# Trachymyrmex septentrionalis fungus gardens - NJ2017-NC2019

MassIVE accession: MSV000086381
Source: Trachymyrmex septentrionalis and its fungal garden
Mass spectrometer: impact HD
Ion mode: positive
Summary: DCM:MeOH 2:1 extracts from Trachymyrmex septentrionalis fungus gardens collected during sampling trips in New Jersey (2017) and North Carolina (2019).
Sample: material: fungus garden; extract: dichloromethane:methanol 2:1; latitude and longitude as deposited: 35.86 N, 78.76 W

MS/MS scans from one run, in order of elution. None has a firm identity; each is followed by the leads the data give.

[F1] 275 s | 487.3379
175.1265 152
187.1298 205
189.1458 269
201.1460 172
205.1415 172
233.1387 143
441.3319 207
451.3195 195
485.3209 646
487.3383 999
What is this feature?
Neutral losses: CH2O2 to 441.3319. No formula scored well. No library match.

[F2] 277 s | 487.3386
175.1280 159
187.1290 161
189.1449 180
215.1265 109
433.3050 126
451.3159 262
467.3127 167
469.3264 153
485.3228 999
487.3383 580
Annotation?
Neutral losses: H2O to 469.3264, 2 H2O to 451.3159, 3 H2O to 433.3050. Formula candidates: C25H47N2O7+, score 0.83. The first would be C25H46N2O7 as [M+H]+. Assuming C25H47N2O7+: main product ions: 469.3264 C25H45N2O6+, 451.3159 C25H43N2O5+, 433.3050 C25H41N2O4+. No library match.

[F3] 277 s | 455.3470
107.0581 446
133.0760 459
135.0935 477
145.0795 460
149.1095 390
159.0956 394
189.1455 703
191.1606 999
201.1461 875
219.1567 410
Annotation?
By mass alone: 133.0760 C8H9N2+. No formula scored well. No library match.

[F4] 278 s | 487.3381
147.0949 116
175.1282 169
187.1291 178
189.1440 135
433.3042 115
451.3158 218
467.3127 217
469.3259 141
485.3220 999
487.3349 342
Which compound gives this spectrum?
Neutral losses: H2O to 469.3259, 2 H2O to 451.3158. Formula candidates: C25H47N2O7+, score 0.52. The first would be C25H46N2O7 as [M+H]+. Assuming C25H47N2O7+: assigned ions: 469.3259 C25H45N2O6+, 451.3158 C25H43N2O5+. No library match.

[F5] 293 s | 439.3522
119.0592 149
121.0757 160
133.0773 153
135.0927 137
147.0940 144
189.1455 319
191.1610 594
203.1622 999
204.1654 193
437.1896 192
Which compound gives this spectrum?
By mass alone: 121.0757 C7H9N2+. No formula scored well. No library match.

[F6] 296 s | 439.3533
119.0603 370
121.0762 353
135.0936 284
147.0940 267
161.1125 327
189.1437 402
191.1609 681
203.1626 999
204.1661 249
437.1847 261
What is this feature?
By mass alone: 121.0762 C7H9N2+, 119.0603 C7H7N2+. No formula scored well. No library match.

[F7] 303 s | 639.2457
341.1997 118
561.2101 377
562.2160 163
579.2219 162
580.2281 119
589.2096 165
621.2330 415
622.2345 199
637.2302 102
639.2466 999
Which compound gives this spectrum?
Likely formula C35H34N4O8 ([M+H]+, ion C35H35N4O8+).

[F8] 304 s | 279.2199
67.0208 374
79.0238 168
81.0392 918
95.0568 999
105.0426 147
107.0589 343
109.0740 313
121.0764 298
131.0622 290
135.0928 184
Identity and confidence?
By mass alone: 121.0764 C7H9N2+. No formula scored well. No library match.

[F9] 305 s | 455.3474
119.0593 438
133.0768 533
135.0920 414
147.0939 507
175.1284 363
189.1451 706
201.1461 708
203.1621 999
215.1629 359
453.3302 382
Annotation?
By mass alone: 135.0920 C8H11N2+. No formula scored well. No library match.

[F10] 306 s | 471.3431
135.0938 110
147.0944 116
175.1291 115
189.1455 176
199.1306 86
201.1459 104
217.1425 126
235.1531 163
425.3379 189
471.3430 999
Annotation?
Neutral losses: CH2O2 to 425.3379. No formula scored well. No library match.

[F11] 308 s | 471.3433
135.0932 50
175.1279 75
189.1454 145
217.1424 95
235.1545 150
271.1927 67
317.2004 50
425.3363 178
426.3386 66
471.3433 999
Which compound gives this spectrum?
Neutral losses: CH2O2 to 425.3363. No formula scored well. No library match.

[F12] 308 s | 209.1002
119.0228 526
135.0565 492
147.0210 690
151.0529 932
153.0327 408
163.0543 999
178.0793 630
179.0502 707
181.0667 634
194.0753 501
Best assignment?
Best ion formula, uncertain: C12H17OS+. The call may need more than this one scan. Much of the strong signal is not assigned to this ion.

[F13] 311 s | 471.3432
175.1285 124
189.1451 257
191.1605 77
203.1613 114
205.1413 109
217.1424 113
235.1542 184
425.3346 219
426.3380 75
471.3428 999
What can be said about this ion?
No formula scored well. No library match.

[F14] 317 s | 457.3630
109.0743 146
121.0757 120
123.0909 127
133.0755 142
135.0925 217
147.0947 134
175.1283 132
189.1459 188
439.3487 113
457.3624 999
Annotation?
By mass alone: 121.0757 C7H9N2+. No formula scored well. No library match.

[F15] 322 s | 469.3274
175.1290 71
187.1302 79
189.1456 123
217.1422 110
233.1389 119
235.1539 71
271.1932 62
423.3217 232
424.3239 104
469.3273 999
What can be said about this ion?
Neutral losses: CH2O2 to 423.3217. No formula scored well. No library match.

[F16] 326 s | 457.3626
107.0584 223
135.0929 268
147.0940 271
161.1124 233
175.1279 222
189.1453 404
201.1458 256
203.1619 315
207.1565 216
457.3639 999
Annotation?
No formula scored well. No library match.

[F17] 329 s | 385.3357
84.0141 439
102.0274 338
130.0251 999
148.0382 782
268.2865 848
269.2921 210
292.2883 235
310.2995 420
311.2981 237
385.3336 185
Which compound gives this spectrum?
No formula scored well. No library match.

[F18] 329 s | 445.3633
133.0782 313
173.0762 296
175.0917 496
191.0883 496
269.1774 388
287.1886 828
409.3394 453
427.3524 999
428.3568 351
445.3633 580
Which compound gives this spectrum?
Neutral losses: H2O to 427.3524. No formula scored well. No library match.

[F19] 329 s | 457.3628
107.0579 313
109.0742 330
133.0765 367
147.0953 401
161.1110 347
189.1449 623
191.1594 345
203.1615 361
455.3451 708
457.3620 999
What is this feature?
By mass alone: 133.0765 C8H9N2+. No formula scored well. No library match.

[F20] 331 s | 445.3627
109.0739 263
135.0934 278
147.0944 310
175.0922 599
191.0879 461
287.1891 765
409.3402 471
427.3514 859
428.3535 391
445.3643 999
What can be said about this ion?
Neutral losses: H2O to 427.3514, 2 H2O to 409.3402. No formula scored well. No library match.

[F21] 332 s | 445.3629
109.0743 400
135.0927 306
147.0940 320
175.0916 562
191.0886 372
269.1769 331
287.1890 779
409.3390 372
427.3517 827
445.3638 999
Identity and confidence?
Neutral losses: H2O to 427.3517. No formula scored well. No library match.

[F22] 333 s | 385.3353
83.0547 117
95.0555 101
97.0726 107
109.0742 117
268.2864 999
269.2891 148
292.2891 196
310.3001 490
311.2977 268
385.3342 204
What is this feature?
No formula scored well. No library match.

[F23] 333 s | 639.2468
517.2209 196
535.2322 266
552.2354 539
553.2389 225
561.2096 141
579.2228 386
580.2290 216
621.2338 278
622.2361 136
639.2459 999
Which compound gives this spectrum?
Likely formula C35H34N4O8 ([M+H]+, ion C35H35N4O8+).

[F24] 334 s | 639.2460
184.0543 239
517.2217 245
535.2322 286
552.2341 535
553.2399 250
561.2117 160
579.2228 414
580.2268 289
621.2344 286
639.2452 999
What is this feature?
Likely formula C35H34N4O8 ([M+H]+, ion C35H35N4O8+).

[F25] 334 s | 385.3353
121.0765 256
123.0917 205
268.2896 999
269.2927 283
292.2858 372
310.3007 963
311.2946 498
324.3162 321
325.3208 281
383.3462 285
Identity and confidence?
By mass alone: 123.0917 C7H11N2+, 121.0765 C7H9N2+. No formula scored well. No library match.

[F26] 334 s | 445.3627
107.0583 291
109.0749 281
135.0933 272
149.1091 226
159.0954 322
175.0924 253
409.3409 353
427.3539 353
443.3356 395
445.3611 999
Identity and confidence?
Neutral losses: 2 H2O to 409.3409. No formula scored well. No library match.

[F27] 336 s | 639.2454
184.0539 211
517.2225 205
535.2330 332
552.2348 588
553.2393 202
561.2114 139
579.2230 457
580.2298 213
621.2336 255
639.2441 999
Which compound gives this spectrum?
Likely formula C35H34N4O8 ([M+H]+, ion C35H35N4O8+).

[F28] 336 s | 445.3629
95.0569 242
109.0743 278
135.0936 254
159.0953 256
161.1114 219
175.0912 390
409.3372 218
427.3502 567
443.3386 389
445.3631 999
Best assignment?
No formula scored well. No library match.

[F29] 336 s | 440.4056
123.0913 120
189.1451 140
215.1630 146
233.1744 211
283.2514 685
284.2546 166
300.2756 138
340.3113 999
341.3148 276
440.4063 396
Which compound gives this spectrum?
By mass alone: 123.0913 C7H11N2+. No formula scored well. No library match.

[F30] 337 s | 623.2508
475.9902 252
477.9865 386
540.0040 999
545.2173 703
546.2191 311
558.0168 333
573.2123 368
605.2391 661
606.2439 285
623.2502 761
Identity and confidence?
Likely formula C35H34N4O7 ([M+H]+, ion C35H35N4O7+).

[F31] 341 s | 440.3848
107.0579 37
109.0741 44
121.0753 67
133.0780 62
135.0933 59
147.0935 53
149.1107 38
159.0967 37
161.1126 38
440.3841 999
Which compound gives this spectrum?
No formula scored well. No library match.

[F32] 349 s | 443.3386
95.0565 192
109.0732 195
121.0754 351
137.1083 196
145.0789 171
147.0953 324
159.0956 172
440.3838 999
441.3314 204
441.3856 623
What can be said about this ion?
No formula scored well. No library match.

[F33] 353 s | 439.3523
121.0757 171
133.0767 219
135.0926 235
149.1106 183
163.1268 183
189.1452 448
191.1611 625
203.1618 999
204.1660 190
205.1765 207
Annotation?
By mass alone: 121.0757 C7H9N2+. No formula scored well. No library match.

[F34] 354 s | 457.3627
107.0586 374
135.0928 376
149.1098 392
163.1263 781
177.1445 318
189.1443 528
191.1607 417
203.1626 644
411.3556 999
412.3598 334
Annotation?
Neutral losses: CH2O2 to 411.3556. No formula scored well. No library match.
